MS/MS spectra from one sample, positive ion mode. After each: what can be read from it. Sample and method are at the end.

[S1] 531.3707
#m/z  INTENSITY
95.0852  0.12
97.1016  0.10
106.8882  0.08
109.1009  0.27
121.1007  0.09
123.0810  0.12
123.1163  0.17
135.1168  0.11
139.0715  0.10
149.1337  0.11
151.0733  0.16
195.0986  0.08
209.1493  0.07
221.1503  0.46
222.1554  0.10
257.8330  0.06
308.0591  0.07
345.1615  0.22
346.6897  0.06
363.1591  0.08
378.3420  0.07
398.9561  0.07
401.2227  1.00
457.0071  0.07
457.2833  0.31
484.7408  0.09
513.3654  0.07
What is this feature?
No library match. No confident formula. Fragments with one fitting formula: 149.1337 C11H17+, 135.1168 C10H15+, 97.1016 C7H13+. Observed at 39.7 min.

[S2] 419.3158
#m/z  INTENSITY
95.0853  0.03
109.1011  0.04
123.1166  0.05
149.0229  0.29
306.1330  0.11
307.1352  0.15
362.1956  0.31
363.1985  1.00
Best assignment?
The ion is C26H43O4+. This scan alone may not settle the call. Much of the strong signal is not assigned to this ion. Observed at 40.5 min.

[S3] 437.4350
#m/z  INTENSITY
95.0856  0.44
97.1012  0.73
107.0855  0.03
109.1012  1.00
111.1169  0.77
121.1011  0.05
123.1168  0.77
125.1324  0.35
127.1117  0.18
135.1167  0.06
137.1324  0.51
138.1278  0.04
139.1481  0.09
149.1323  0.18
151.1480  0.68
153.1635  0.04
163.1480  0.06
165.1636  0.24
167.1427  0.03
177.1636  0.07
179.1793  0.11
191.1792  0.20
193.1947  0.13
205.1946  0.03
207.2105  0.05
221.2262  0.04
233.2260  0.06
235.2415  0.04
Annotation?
Likely formula C29H56O2 ([M+H]+, ion C29H57O2+). (p = 0.86). Observed at 40.5 min.
Peak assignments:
- 95.0856: C7H11+
- 97.1012: C7H13+
- 109.1012: C8H13+
- 111.1169: C8H15+
- 121.1011: C9H13+
- 123.1168: C9H15+
- 125.1324: C9H17+
- 127.1117: C8H15O+
- 135.1167: C10H15+
- 137.1324: C10H17+
- 139.1481: C10H19+
- 149.1323: C11H17+
- 151.1480: C11H19+
- 153.1635: C11H21+
- 163.1480: C12H19+
- 165.1636: C12H21+
- 177.1636: C13H21+
- 179.1793: C13H23+
- 191.1792: C14H23+
- 193.1947: C14H25+
- 207.2105: C15H27+
- 233.2260: C17H29+
- 235.2415: C17H31+

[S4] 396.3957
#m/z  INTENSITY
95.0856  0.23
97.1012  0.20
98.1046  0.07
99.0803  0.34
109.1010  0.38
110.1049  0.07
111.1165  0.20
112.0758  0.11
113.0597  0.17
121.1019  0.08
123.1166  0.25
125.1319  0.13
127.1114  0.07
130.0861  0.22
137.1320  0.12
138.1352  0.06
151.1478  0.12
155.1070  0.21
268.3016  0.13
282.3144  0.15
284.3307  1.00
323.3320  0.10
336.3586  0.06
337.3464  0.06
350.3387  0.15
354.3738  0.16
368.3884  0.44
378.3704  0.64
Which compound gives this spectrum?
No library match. No confident formula. Fragments with one fitting formula: 125.1319 C9H17+, 121.1019 C9H13+, 111.1165 C8H15+, 97.1012 C7H13+, 95.0856 C7H11+. Observed at 40.5 min.

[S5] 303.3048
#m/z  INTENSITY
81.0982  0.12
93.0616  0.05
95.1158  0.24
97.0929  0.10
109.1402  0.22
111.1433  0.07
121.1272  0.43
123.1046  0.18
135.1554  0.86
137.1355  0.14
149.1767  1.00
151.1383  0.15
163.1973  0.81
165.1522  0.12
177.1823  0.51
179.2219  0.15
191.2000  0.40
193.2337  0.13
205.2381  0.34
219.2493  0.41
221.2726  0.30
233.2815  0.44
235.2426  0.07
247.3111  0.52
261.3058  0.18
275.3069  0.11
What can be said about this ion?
The ion is C22H39+. This scan alone may not settle the call. Much of the strong signal is not assigned to this ion. Observed at 40.8 min.

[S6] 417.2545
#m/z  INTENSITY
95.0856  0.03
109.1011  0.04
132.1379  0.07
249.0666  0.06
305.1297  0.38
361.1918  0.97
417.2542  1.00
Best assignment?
Best ion formula, uncertain: C23H29N8+. This scan alone may not settle the call. Observed at 40.9 min.

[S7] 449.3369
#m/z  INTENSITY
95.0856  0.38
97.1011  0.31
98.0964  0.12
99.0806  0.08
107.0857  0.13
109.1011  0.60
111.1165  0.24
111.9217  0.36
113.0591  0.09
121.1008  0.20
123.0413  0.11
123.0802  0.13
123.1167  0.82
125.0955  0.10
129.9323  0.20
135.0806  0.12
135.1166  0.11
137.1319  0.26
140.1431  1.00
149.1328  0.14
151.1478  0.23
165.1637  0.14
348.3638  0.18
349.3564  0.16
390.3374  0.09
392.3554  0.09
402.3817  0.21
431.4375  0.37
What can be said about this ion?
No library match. Ranked ion formulas (unconfirmed): C26H45N2O4+ (score 0.12, explains 76%). Fragments with one fitting formula: 149.1328 C11H17+, 140.1431 C9H18N+, 111.1165 C8H15+, 107.0857 C8H11+, 98.0964 C6H12N+, 97.1011 C7H13+, 95.0856 C7H11+. Observed at 41.0 min.

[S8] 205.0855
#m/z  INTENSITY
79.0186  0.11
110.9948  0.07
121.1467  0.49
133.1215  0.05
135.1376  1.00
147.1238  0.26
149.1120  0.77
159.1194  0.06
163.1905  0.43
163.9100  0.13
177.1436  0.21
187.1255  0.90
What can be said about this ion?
The ion is C12H13O3+. This scan alone may not settle the call. Much of the strong signal is not assigned to this ion. Observed at 41.0 min.

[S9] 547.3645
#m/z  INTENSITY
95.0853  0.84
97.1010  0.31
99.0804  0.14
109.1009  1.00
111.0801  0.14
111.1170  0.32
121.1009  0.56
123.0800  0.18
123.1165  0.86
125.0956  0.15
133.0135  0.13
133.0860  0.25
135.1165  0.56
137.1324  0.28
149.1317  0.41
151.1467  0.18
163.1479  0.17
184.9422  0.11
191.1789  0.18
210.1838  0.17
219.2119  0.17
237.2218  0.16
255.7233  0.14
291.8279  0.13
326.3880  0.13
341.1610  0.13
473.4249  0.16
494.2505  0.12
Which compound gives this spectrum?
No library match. Ranked ion formulas (unconfirmed): C32H51O7+ (score 0.16, explains 93%). Fragments with one fitting formula: 111.1170 C8H15+, 97.1010 C7H13+. Observed at 41.1 min.

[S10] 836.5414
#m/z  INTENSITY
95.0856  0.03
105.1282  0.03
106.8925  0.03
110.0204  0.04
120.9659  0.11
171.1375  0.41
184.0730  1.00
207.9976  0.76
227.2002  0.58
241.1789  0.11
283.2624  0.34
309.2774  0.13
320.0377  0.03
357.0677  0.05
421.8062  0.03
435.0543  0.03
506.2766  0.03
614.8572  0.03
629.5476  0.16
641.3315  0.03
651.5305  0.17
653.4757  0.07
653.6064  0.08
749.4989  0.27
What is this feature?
A weak lead: PS 40:6, C46H78NO10P, [M+H]+. (p = 0.68). Observed at 41.2 min.
Peak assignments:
- 171.1375: C10H19O2+
- 184.0730: C5H15NO4P+
- 227.2002: C14H27O2+
- 241.1789: C14H25O3+
- 283.2624: C18H35O2+
- 309.2774: C20H37O2+

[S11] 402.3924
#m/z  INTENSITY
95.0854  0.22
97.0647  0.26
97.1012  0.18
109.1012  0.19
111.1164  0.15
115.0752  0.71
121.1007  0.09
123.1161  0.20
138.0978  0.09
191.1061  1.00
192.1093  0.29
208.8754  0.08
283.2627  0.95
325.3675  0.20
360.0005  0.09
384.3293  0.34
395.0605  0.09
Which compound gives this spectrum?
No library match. Ranked ion formulas (unconfirmed): C24H52NO3+ (score 0.23, explains 62%). Fragments with one fitting formula: 111.1164 C8H15+, 109.1012 C8H13+, 97.1012 C7H13+. Observed at 41.3 min.

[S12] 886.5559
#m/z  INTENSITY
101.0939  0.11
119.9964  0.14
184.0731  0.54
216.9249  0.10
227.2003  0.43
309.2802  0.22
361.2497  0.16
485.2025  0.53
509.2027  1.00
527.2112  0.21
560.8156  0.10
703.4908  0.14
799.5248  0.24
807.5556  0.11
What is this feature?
Best ion formula, uncertain: C50H81NO10P+. Another ion of the same compound would help confirm this. (p = 0.60). Observed at 41.4 min.
Peak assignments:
- 184.0731: C5H15NO4P+
- 227.2003: C14H27O2+
- 309.2802: C20H37O2+
- 799.5248: C47H76O8P+ (loss of C3H5NO2)

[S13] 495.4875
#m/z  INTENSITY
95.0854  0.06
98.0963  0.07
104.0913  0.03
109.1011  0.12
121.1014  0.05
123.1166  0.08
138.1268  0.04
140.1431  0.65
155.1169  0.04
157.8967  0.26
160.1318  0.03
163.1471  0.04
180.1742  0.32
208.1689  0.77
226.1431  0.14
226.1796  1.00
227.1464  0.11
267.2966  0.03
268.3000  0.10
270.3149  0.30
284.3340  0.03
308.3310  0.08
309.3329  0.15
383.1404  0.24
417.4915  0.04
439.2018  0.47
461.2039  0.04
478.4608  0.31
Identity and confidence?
Best ion formula, uncertain: C31H63N2O2+. (p = 0.59). Observed at 41.5 min.
Peak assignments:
- 95.0854: C7H11+
- 98.0963: C6H12N+
- 109.1011: C8H13+
- 121.1014: C9H13+
- 123.1166: C9H15+
- 140.1431: C9H18N+
- 155.1169: C8H15N2O+
- 163.1471: C12H19+
- 180.1742: C12H22N+
- 208.1689: C13H22NO+
- 226.1796: C13H24NO2+
- 268.3000: C18H38N+
- 270.3149: C18H40N+
- 308.3310: C21H42N+
- 478.4608: C31H60NO2+ (loss of NH3)

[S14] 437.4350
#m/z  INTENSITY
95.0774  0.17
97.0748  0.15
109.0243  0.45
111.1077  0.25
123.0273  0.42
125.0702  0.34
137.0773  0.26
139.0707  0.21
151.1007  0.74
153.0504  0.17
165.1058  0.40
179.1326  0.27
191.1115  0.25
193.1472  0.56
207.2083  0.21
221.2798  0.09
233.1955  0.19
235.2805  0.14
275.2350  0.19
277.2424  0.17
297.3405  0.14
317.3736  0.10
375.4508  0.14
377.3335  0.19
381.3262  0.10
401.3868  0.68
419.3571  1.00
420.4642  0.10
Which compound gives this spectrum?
The ion is C29H57O2+. This scan alone may not settle the call. Much of the strong signal is not assigned to this ion. Observed at 41.6 min.

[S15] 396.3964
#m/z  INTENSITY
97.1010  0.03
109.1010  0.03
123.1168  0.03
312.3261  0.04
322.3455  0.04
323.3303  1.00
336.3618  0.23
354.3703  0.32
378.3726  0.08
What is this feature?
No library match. Ranked ion formulas (unconfirmed): C24H50N3O+ (score 0.09, explains 91%). Observed at 41.6 min.

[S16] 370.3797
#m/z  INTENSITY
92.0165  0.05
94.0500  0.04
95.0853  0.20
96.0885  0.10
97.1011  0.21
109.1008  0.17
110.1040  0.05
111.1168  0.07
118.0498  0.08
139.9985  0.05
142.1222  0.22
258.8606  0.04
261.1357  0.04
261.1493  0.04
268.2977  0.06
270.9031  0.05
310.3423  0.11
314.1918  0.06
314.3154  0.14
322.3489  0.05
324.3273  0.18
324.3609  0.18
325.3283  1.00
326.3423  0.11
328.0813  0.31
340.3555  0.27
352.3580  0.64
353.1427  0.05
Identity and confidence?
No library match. No confident formula. Neutral losses: C4H8 to 314.3154. Fragments with one fitting formula: 111.1168 C8H15+, 97.1011 C7H13+. Observed at 41.6 min.

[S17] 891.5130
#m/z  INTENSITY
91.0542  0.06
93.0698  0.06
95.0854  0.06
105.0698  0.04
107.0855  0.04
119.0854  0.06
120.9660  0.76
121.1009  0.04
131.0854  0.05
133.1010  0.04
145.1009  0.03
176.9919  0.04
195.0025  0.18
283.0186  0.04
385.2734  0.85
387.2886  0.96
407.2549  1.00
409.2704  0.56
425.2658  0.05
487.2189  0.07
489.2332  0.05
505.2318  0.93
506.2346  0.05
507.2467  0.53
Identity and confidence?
Likely formula C50H77O10P ([M+Na]+, ion C50H77NaO10P+). (p = 0.80). Observed at 41.7 min.
Peak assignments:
- 91.0542: C7H7+
- 93.0698: C7H9+
- 95.0854: C7H11+
- 105.0698: C8H9+
- 107.0855: C8H11+
- 119.0854: C9H11+
- 121.1009: C9H13+
- 131.0854: C10H11+
- 176.9919: C3H7NaO5P+
- 195.0025: C3H9NaO6P+

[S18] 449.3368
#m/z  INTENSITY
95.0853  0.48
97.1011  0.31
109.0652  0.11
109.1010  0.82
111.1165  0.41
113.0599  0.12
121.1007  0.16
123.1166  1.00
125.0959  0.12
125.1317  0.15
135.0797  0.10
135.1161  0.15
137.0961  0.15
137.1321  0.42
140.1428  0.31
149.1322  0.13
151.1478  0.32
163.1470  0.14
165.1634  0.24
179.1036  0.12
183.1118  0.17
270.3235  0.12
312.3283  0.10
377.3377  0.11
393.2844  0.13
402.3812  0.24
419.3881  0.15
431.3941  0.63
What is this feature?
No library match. No confident formula. Fragments with one fitting formula: 140.1428 C9H18N+, 125.1317 C9H17+, 111.1165 C8H15+, 97.1011 C7H13+. Observed at 42.0 min.

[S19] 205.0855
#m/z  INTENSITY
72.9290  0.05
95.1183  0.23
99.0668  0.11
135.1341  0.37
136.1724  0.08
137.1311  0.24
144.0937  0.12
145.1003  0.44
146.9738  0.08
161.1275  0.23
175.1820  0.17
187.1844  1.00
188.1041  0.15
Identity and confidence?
The ion is C12H13O3+. This scan alone may not settle the call. Much of the strong signal is not assigned to this ion. Observed at 42.1 min.

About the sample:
Source: Homo sapiens
Mass spectrometer: LTQ Orbitrap Velos
Time: 24 h
Material: primary lung fibroblasts
Method: lipidomics LC-MS/MS, HSST3 column, positive mode
Treatment: mock infection (control)
Study: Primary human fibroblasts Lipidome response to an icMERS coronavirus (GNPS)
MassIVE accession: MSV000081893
